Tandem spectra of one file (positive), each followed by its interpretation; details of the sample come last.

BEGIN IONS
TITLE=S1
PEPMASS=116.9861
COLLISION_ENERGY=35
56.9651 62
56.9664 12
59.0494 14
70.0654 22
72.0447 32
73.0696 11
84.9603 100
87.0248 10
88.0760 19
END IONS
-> Reads as inorganic or metal-containing ion. This scan alone may not settle the call. Confidence 0.78. Retention time: 466 s.

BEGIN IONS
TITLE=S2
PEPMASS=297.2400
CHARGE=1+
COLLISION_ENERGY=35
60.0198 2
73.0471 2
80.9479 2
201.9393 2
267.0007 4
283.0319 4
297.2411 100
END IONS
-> The ion is C16H34NaO3+. This ion alone may not settle the call. Retention time: 466 s.

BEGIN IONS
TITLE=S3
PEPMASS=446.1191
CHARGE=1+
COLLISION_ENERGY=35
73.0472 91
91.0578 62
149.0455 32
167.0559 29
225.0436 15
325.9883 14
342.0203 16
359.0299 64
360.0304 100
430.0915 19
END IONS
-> Reads as siloxane background ion. Confidence 0.95. Retention time: 467 s.

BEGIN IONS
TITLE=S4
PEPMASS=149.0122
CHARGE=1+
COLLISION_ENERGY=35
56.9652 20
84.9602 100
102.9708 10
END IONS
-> Probably not a sample metabolite as such: calcium adduct ion, CaC3H9O4+. Confidence 0.96. The spectrum may be mixed. Retention time: 467 s.

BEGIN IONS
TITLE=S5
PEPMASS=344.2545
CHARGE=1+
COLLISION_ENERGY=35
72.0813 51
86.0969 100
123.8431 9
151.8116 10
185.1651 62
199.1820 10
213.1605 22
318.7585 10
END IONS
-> [M+H]+ of C17H33N3O4; a weak lead is Val-Leu-Ile, CCC(C)C(NC(=O)C(CC(C)C)NC(=O)C(N)C(C)C)C(=O)O or something close to it. Class: Polypeptides. Confidence 0.51. Retention time: 467 s.
Peaks: 72.0813 C4H10N+; 86.0969 C5H12N+; 185.1651 C10H21N2O+; 199.1820 C11H23N2O+; 213.1605 C11H21N2O2+
Candidates for C17H33N3O4 [M+H]+, with the chance of each: Val-Ile-Ile, CCC(C)C(NC(=O)C(NC(=O)C(N)C(C)C)C(C)CC)C(=O)O 0.06; Val-Ile-Leu, CCC(C)C(NC(=O)C(N)C(C)C)C(=O)NC(CC(C)C)C(=O)O 0.04; Val-Leu-Ile, CCC(C)C(NC(=O)C(CC(C)C)NC(=O)C(N)C(C)C)C(=O)O 0.03; something else 0.87

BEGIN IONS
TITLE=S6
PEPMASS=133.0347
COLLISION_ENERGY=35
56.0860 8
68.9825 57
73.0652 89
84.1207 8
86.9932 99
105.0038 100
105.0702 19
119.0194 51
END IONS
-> Probably not a sample metabolite as such: magnesium adduct ion, MgC3H9O4+. Confidence 0.97. The spectrum may be mixed. Retention time: 468 s.

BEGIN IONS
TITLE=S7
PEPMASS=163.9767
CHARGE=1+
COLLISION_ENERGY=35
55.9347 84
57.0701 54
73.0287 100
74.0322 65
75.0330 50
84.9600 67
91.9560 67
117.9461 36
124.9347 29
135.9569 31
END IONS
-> Probably not a sample metabolite as such: iron adduct ion, FeC3H8O4+. Confidence 0.85. Retention time: 468 s.

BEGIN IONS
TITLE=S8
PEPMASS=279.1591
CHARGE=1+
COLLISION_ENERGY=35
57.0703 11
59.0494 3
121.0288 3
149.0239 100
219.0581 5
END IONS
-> [M+H]+ of C16H22O4; probably Dibutyl phthalate, CCCCOC(=O)c1ccccc1C(=O)OCCCC or a near isomer. Class: Benzene and substituted derivatives. Confidence 0.82. Retention time: 468 s.
Peaks: 57.0703 C4H9+; 149.0239 C8H5O3+
Candidates for C16H22O4 [M+H]+, with the chance of each: Dibutyl phthalate, CCCCOC(=O)c1ccccc1C(=O)OCCCC 0.82; Diisobutyl phthalate, CC(C)COC(=O)c1ccccc1C(=O)OCC(C)C 0.06; something else 0.12

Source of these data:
Organism or sample type: Vibrio cholerae
Instrument: Thermo Fusion Orbitrap
This injection: strain: N16961 background; material: bacterial cells; method: rp pos
Dataset: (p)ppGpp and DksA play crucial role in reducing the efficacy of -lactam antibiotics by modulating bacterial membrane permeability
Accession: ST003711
